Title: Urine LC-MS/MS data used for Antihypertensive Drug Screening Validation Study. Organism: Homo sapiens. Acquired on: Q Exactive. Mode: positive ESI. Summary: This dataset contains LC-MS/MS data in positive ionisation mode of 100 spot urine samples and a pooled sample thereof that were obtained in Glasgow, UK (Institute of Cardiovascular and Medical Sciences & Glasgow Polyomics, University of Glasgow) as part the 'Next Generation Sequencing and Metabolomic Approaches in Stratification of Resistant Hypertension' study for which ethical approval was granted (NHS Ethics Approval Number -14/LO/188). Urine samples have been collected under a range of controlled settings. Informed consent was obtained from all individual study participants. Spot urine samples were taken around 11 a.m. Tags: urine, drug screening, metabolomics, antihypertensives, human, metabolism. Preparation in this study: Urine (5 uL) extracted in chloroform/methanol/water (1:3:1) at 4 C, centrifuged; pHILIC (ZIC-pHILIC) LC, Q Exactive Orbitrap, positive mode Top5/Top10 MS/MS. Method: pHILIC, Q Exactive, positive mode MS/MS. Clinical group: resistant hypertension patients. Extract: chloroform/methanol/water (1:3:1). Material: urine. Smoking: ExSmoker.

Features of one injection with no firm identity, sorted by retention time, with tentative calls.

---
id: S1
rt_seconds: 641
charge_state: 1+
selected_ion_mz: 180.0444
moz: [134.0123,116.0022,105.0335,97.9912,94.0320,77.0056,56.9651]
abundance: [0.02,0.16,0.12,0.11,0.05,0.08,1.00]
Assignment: Probably not a sample metabolite as such: calcium adduct ion, CaC6H10N3O+.

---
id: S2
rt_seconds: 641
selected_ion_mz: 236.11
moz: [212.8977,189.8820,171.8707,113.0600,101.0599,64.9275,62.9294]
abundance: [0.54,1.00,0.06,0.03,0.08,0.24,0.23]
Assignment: Reads as inorganic or metal-containing ion.

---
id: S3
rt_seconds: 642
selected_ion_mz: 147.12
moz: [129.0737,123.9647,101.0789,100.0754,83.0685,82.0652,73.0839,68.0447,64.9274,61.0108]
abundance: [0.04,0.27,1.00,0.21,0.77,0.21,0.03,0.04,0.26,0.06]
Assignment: Unassigned.
